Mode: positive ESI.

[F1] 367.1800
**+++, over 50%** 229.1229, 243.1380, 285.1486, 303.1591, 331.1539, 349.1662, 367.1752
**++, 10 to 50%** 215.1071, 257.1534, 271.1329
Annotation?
Reads as calcium adduct ion (CaC18H31O5+). RT = 5.9 min

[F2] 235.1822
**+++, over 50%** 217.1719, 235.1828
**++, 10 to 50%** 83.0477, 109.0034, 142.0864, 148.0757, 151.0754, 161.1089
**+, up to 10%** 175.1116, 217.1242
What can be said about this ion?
C12H28O2P+; most likely C12H27O2P as [M+H]+. No structure assigned. A better scan would help confirm this. RT = 6.0 min

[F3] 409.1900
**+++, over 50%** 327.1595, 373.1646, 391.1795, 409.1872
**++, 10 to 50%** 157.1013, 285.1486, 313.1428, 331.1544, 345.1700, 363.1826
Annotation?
Reads as calcium adduct ion (CaC17H36NO5Cl+). RT = 6.0 min

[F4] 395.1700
**+++, over 50%** 331.1534 [C19H23O5+ (CH2O2 + H2O lost)], 377.1578, 395.1696 [C20H27O8+ precursor]
**++, 10 to 50%** 157.1012 [C12H13+], 285.1487 [C18H21O3+ (C2H6O5 lost)], 299.1275 [C18H19O4+ (C2H8O4 lost)], 313.1431 [C19H21O4+ (CH6O4 lost)], 317.1386 [C18H21O5+ (C2H6O3 lost)], 349.1650 [C19H25O6+ (CH2O2 lost)], 359.1494 [C20H23O6+ (2 H2O lost)]
What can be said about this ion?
C20H27O8+; most likely C20H26O8 as [M+H]+. No structure assigned. RT = 6.0 min

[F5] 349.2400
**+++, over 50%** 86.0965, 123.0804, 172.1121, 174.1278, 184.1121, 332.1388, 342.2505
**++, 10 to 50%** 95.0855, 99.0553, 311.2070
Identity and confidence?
Fragments with one fitting formula: 174.1278 C12H16N+, 172.1121 C12H14N+, 123.0804 C8H11O+, 99.0553 C4H7N2O+, 95.0855 C7H11+, 86.0965 C5H12N+. Often a marker: 86.0965 (leucine or isoleucine immonium); isomers are possible. RT = 6.0 min

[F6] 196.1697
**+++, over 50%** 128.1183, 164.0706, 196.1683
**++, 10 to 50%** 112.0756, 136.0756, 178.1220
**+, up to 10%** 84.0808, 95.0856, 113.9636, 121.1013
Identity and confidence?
Best ion formula, uncertain: C12H22NO+. The call may need more than this one scan. RT = 6.1 min

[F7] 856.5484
**+++, over 50%** 89.0599 [C4H9O2+], 133.0860 [C6H13O3+]
**++, 10 to 50%** 87.0441 [C4H7O2+], 99.0806 [C6H11O+], 177.1121 [C8H17O4+]
**+, up to 10%** 81.0700 [C6H9+], 113.0961 [C7H13O+], 131.0703 [C6H11O3+], 175.0966 [C8H15O4+], 221.1391 [C10H21O5+]
What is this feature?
Best ion formula, uncertain: C38H82NO19+. Class: Organooxygen compounds. RT = 6.1 min.
Structure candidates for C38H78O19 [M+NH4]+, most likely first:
- CCC(CO)(COCCOCCOCCOCCOCCOCCOCCOCCO)COCCOCCOCCOCCOCCOCCOCCOCCO (in silico), p=8%
- OCCOCCOCCOCCOCCOCCOCCOCCOCCCCOCCOCCOCCOCCOCCOCCOCCOCCOCCO, p=4%
- other, p=88%

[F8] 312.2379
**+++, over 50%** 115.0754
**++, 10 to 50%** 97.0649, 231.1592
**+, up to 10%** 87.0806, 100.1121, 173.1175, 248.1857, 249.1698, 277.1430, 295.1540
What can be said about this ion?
Fragments with one fitting formula: 97.0649 C6H9O+. RT = 6.1 min

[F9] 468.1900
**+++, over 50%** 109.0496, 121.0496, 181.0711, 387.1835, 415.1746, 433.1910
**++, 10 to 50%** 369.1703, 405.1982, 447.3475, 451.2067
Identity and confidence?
Fragments with one fitting formula: 121.0496 C4H9O4+, 109.0496 C3H9O4+. RT = 6.1 min

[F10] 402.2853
**+++, over 50%** 402.2865 [C21H40NO6+ precursor]
**++, 10 to 50%** 81.0700 [C6H9+], 85.0285 [C4H5O2+], 95.0855 [C7H11+], 107.0855 [C8H11+], 121.1012 [C9H13+], 163.1482 [C12H19+], 321.1696, 349.1646, 367.1759
Annotation?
C21H40NO6+; most likely C21H36O6 as [M+NH4]+. No structure assigned. RT = 6.1 min

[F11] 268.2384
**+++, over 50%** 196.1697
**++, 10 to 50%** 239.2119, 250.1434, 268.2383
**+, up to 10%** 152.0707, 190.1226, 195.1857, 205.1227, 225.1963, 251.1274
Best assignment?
Ranked ion formulas (unconfirmed): C15H30N3O+ 0.78. If C15H30N3O+: fragment formulas: 239.2119 C14H27N2O+, 196.1697 C12H22NO+. RT = 6.1 min

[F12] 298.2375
**+++, over 50%** 112.1121 [C7H14N+ (C10H18O3 lost)], 298.2390 [C17H32NO3+ precursor]
**++, 10 to 50%** 281.1395
**+, up to 10%** 217.1225, 235.1329, 262.2167 [C17H28NO+ (2 H2O lost)], 263.1287, 266.1400, 280.1575, 280.2274 [C17H30NO2+ (H2O lost)]
Annotation?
Best ion formula, uncertain: C17H32NO3+. RT = 6.1 min

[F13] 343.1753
**+++, over 50%** 237.1123 [C13H17O4+ (C4H10O3 lost)]
**++, 10 to 50%** 165.0912 [C10H13O2+ (C7H14O5 lost)], 193.0861 [C11H13O3+ (C6H14O4 lost)]
**+, up to 10%** 89.0598 [C4H9O2+], 107.0857 [C8H11+], 119.0857, 133.0860, 137.0963, 151.0963, 256.2271
Which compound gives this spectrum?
C17H27O7+; most likely C17H26O7 as [M+H]+. No structure assigned. RT = 6.1 min

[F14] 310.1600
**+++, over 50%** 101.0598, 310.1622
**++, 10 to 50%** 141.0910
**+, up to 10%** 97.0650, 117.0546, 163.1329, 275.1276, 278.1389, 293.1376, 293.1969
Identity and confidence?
Fragments with one fitting formula: 141.0910 C8H13O2+, 117.0546 C5H9O3+, 101.0598 C5H9O2+. RT = 6.1 min

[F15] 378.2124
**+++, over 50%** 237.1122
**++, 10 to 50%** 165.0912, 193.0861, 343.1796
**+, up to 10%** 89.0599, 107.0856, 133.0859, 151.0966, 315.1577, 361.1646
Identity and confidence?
C17H32NO8+; most likely C17H28O8 as [M+NH4]+. No structure assigned. Some main peaks are unassigned, so the spectrum may be mixed. RT = 6.1 min

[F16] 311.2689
**+++, over 50%** 252.1959 [C15H26NO2+ (C3H9N lost)]
**++, 10 to 50%** 86.0602 [C4H8NO+], 101.0598 [C5H9O2+], 107.0855 [C8H11+], 264.9395
**+, up to 10%** 81.0701 [C6H9+], 93.0700 [C7H9+], 102.0630, 234.1855 [C15H24NO+ (C3H11NO lost)], 293.1382
Best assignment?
The ion is C18H35N2O2+. A better scan would help confirm this. RT = 6.1 min

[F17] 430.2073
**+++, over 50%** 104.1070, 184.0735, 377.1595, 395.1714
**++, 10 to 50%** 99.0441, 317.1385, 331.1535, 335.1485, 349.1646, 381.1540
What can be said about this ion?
Ranked ion formulas (unconfirmed): C20H32NO9+ 0.85. If C20H32NO9+: assigned ions: 395.1714 C20H27O8+, 381.1540 C19H25O8+, 377.1595 C20H25O7+, 349.1646 C19H25O6+, 335.1485 C18H23O6+, 331.1535 C19H23O5+, 317.1385 C18H21O5+, 99.0441 C5H7O2+. RT = 6.1 min

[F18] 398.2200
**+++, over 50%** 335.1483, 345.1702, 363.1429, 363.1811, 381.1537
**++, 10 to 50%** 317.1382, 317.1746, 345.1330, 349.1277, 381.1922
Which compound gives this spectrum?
Not annotated. RT = 6.2 min

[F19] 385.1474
**+++, over 50%** 385.1468 [C16H26NaO9+ precursor]
**++, 10 to 50%** 195.0629 [C8H12NaO4+ (C8H14O5 lost)], 213.0735 [C8H14NaO5+ (C8H12O4 lost)], 281.0994 [C12H18NaO6+ (C4H8O3 lost)], 299.1098 [C12H20NaO7+ (C4H6O2 lost)]
**+, up to 10%** 117.0546 [C5H9O3+], 117.0911 [C6H13O2+], 118.0944, 127.0367 [C4H8NaO3+], 350.1673
Annotation?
[M+Na]+ of C16H26O9, probably CC(O)CC(=O)OC(C)CC(=O)OC(C)CC(=O)OC(C)CC(=O)O. Class: Carboxylic acids and derivatives. RT = 6.2 min.
Structure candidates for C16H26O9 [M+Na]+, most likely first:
- CC(O)CC(=O)OC(C)CC(=O)OC(C)CC(=O)OC(C)CC(=O)O, p=78%
- other, p=22%

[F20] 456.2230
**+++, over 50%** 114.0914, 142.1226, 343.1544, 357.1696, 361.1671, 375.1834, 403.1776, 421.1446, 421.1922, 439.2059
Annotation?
The ion is C22H34NO9+. A better scan would help confirm this. RT = 6.2 min

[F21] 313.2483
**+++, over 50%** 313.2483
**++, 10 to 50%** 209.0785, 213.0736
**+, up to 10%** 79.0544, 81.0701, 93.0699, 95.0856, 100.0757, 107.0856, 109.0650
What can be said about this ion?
Fragments with one fitting formula: 109.0650 C7H9O+, 107.0856 C8H11+, 100.0757 C5H10NO+, 95.0856 C7H11+, 93.0699 C7H9+, 81.0701 C6H9+, 79.0544 C6H7+. RT = 6.2 min

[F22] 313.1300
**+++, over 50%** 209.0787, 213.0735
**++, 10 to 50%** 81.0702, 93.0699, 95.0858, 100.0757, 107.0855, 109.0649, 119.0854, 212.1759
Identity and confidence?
Fragments with one fitting formula: 119.0854 C9H11+, 109.0649 C7H9O+, 107.0855 C8H11+, 100.0757 C5H10NO+, 95.0858 C7H11+, 93.0699 C7H9+, 81.0702 C6H9+. RT = 6.2 min

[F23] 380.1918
**+++, over 50%** 87.0442 [C4H7O2+], 155.0703 [C8H11O3+], 173.0810 [C8H13O4+]
**++, 10 to 50%** 105.0547 [C4H9O3+], 126.0220, 191.0915 [C8H15O5+ (C8H15NO4 lost)], 259.1173 [C12H19O6+ (C4H11NO3 lost)], 277.1277 [C12H21O7+ (C4H9NO2 lost)], 362.2004, 363.1801
Best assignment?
Tentatively CC(O)CC(=O)OC(C)CC(=O)OC(C)CC(=O)OC(C)CC(=O)O (C16H26O9, [M+NH4]+). Class: Carboxylic acids and derivatives. RT = 6.2 min.
Structure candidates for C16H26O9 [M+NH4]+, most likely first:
- CC(O)CC(=O)OC(C)CC(=O)OC(C)CC(=O)OC(C)CC(=O)O, p=70%
- other, p=30%

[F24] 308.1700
**+++, over 50%** 87.0442 [C4H7O2+], 101.0598 [C5H9O2+], 119.0704 [C5H11O3+ (C8H15NO4 lost)]
**++, 10 to 50%** 155.0703 [C8H11O3+ (C5H15NO4 lost)], 173.0809 [C8H13O4+ (C5H13NO3 lost)], 187.0965 [C9H15O4+ (C4H11NO3 lost)], 191.0914 [C8H15O5+ (C5H11NO2 lost)], 205.1071 [C9H17O5+ (C4H9NO2 lost)]
**+, up to 10%** 105.0548 [C4H9O3+], 290.1414
Which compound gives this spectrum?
Tentatively COC(=O)CC(C)OC(=O)CC(C)OC(=O)CC(C)O (C13H22O7, [M+NH4]+). Class: Carboxylic acids and derivatives. RT = 6.2 min.
Structure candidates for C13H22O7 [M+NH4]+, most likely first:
- COC(=O)CC(C)OC(=O)CC(C)OC(=O)CC(C)O, p=51%
- other, p=49%

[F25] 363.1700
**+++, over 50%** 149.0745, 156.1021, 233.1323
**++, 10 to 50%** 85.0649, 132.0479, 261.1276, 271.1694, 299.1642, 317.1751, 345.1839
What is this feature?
Fragments with one fitting formula: 156.1021 C8H14NO2+, 85.0649 C5H9O+. Ranked ion formulas (unconfirmed): C14H27N4O5S+ 0.12. RT = 6.2 min

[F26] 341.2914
**+++, over 50%** 341.2913 [C18H37N4O2+ precursor]
**++, 10 to 50%** 83.0493 [C5H7O+], 107.0855 [C8H11+], 119.0855 [C9H11+], 154.1590 [C10H20N+ (C8H17N3O2 lost)], 245.1172, 277.1433, 306.1404, 323.1463, 324.1519
Best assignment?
Best ion formula, uncertain: C18H37N4O2+. A better scan would help confirm this. RT = 6.2 min

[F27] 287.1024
**+++, over 50%** 255.0766 [C14H11N2O3+ (CH4O lost)]
**++, 10 to 50%** 211.0869 [C13H11N2O+ (C2H4O3 lost)], 287.1018 [C15H15N2O4+ precursor]
**+, up to 10%** 93.0700, 135.0806, 163.0755, 179.0605 [C12H7N2+ (C3H8O4 lost)], 181.0757 [C12H9N2+ (C3H6O4 lost)], 213.0662, 227.0816
What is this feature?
C15H15N2O4+; most likely C15H14N2O4 as [M+H]+. No structure assigned. RT = 6.3 min.
Structure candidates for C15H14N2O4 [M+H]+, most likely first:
- COC(OC)c1nc(C(=O)O)cc2c1[nH]c1ccccc12 (in silico), p=14%
- other, p=86%

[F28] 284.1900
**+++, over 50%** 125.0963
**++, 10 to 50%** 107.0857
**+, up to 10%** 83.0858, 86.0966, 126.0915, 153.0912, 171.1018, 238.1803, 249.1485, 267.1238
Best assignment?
Fragments with one fitting formula: 107.0857 C8H11+, 86.0966 C5H12N+. RT = 6.3 min

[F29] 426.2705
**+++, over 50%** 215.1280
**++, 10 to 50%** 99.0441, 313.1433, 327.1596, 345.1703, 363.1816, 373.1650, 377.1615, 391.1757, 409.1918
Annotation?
C19H40NO9+; most likely C19H36O9 as [M+NH4]+. No structure assigned. Some main peaks are unassigned, so the spectrum may be mixed. RT = 6.4 min

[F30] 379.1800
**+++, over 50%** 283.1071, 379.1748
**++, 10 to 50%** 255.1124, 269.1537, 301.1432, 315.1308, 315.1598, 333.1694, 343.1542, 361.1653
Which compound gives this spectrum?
Reads as calcium adduct ion (CaC16H34NO4Cl+). RT = 6.4 min

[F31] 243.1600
**+++, over 50%** 165.1276 [C11H17O+ (C2H6O3 lost)]
**++, 10 to 50%** 81.0702 [C6H9+ (C7H14O4 lost)], 95.0857 [C7H11+ (C6H12O4 lost)], 123.0806 [C8H11O+ (C5H12O3 lost)], 133.1012 [C10H13+ (C3H10O4 lost)], 147.1170 [C11H15+ (C2H8O4 lost)], 161.1328 [C12H17+ (CH6O4 lost)], 162.1359, 193.1228 [C12H17O2+ (CH6O2 lost)], 225.1485 [C13H21O3+ (H2O lost)]
Which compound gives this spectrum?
C13H23O4+; most likely C13H22O4 as [M+H]+. No structure assigned. RT = 6.4 min

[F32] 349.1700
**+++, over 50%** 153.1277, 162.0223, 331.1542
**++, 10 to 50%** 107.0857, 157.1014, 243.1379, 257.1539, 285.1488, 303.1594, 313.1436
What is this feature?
Fragments with one fitting formula: 157.1014 C12H13+, 153.1277 C10H17O+, 107.0857 C8H11+. RT = 6.4 min

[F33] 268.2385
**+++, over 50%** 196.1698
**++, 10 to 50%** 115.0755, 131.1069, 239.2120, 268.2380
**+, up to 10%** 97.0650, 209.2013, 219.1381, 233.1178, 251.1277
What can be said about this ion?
Ranked ion formulas (unconfirmed): C15H30N3O+ 0.37. RT = 6.5 min

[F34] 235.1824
**+++, over 50%** 161.1092, 217.1720, 235.1826 [C12H28O2P+ precursor]
**++, 10 to 50%** 179.1198 [C8H20O2P+ (C4H8 lost)]
**+, up to 10%** 87.0360, 105.0465, 175.0756, 175.1116, 217.0873, 217.1286
Which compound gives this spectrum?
C12H28O2P+; most likely C12H27O2P as [M+H]+. No structure assigned. RT = 6.5 min

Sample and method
Source given for the study: environmental samples
MS platform: Q Exactive
Preparation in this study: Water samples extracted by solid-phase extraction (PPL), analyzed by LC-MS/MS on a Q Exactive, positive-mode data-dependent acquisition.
Extract: solid-phase extraction (PPL)
Material: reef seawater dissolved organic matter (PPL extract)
Setting: coral reef, Moorea
Project: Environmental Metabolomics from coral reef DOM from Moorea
